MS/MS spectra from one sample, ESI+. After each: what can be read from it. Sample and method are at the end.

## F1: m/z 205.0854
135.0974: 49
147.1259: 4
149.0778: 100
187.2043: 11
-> Best ion formula, uncertain: C12H13O3+. This scan alone may not settle the call. Much of the strong signal is not assigned to this ion. RT = 1611 s

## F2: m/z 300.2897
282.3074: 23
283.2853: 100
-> Best ion formula, uncertain: C18H38NO2+. This scan alone may not settle the call. Estimated probability 0.81. RT = 1420 s

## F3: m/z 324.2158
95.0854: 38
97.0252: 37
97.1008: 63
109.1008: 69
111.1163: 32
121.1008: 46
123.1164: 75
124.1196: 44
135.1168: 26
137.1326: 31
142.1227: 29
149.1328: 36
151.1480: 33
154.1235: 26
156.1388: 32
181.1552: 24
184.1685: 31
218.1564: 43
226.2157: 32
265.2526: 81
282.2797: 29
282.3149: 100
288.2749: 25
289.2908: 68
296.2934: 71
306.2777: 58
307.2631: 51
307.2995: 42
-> Best ion formula, uncertain: C18H30NO4+. RT = 1174 s

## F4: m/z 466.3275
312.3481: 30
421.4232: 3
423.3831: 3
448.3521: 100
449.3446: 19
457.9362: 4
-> Ion formula C23H49NO6P+; adduct and structure open. This scan alone may not settle the call. Much of the strong signal is not assigned to this ion. RT = 1530 s

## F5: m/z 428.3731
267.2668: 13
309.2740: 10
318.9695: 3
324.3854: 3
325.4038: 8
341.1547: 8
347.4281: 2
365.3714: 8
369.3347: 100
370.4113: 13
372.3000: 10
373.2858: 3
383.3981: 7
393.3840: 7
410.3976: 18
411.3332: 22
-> Candidate ion formulas, none certain: C25H50NO4+, score 0.19. RT = 1424 s

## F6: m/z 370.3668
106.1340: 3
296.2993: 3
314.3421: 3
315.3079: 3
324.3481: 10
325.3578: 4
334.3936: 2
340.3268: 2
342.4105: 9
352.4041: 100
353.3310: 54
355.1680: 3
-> Best ion formula, uncertain: C23H48NO2+. RT = 1488 s

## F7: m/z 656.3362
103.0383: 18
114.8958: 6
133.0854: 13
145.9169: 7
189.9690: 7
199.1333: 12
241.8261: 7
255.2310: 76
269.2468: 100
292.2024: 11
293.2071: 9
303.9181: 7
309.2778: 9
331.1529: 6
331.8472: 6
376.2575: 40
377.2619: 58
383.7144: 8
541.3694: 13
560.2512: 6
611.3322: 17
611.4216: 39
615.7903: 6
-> Low-mass fragments fit 133.0854 C6H13O3+, 103.0383 C4H7O3+. RT = 1306 s

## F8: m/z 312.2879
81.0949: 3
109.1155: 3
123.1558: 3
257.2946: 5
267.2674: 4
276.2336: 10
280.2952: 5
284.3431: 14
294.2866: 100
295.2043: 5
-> Best ion formula, uncertain: C19H38NO2+. This scan alone may not settle the call. RT = 1340 s

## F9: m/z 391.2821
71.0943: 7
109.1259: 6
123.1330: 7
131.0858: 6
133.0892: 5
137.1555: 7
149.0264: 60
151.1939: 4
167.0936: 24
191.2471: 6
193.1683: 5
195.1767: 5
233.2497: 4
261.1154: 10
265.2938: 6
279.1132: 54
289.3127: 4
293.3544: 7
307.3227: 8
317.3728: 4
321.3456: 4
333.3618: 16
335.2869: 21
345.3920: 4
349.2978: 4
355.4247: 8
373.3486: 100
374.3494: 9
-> Best ion formula, uncertain: C24H39O4+. This scan alone may not settle the call. Much of the strong signal is not assigned to this ion. RT = 1593 s

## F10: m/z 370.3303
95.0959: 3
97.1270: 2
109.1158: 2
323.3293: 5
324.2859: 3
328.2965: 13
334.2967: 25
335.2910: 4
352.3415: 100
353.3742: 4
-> Best ion formula, uncertain: C22H44NO3+. This scan alone may not settle the call. Much of the strong signal is not assigned to this ion. RT = 2072 s

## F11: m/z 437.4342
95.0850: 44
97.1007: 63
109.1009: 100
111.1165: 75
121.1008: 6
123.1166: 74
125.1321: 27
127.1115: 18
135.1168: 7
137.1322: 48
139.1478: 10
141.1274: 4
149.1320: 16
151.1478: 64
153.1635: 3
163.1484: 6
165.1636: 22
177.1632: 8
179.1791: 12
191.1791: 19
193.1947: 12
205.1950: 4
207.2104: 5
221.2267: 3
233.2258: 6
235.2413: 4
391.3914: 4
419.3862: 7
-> Ion C29H57O2+, likely [M+H]+ of C29H56O2; structure open. Estimated probability 0.86. RT = 2199 s.
Fragment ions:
- 233.2258 C17H29+
- 207.2104 C15H27+
- 205.1950 C15H25+
- 193.1947 C14H25+
- 191.1791 C14H23+
- 179.1791 C13H23+
- 177.1632 C13H21+
- 165.1636 C12H21+
- 163.1484 C12H19+
- 151.1478 C11H19+
- 149.1320 C11H17+
- 139.1478 C10H19+
- 137.1322 C10H17+
- 135.1168 C10H15+
- 127.1115 C8H15O+
- 125.1321 C9H17+
- 123.1166 C9H15+
- 121.1008 C9H13+
- 111.1165 C8H15+
- 109.1009 C8H13+
- 97.1007 C7H13+
- 95.0850 C7H11+

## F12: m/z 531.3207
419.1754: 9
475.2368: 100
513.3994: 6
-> Best ion formula, uncertain: C34H39N6+. This scan alone may not settle the call. Much of the strong signal is not assigned to this ion. RT = 2027 s

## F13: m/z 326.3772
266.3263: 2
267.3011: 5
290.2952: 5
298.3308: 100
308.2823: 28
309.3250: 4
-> Best ion formula, uncertain: C22H48N+. Much of the strong signal is not assigned to this ion. RT = 1308 s

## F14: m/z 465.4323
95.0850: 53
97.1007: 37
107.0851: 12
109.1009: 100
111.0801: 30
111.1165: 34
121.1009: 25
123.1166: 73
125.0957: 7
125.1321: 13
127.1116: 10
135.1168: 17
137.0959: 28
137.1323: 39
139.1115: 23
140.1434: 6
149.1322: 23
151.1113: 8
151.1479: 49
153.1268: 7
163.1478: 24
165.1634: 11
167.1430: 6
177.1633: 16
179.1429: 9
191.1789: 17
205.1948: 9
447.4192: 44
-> Low-mass fragments fit 167.1430 C11H19O+, 165.1634 C12H21+, 163.1478 C12H19+, 153.1268 C10H17O+, 151.1479 C11H19+, 151.1113 C10H15O+, 149.1322 C11H17+, 140.1434 C9H18N+, 139.1115 C9H15O+, 137.1323 C10H17+, 137.0959 C9H13O+, 135.1168 C10H15+, 127.1116 C8H15O+, 125.1321 C9H17+, 125.0957 C8H13O+, 123.1166 C9H15+, 121.1009 C9H13+, 111.1165 C8H15+, 111.0801 C7H11O+, 109.1009 C8H13+, 107.0851 C8H11+, 97.1007 C7H13+, 95.0850 C7H11+. RT = 1887 s

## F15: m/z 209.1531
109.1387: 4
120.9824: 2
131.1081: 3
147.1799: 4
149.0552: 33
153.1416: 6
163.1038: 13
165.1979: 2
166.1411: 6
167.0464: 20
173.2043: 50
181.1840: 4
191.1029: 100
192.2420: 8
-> Ion formula C13H21O2+; adduct and structure open. This scan alone may not settle the call. Much of the strong signal is not assigned to this ion. RT = 1473 s

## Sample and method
Sample origin: Homo sapiens
Mass spectrometer: LTQ Orbitrap Velos
Preparation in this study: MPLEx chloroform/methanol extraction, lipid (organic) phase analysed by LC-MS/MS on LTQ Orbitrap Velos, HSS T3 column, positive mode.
Run details: material: primary human microvascular endothelial cells; extract: MPLEx chloroform phase (lipids); treatment: icMERS-CoV infection; time: 0 h; method: lipidomics, positive mode, HSS T3 column, LTQ Orbitrap Velos
Study: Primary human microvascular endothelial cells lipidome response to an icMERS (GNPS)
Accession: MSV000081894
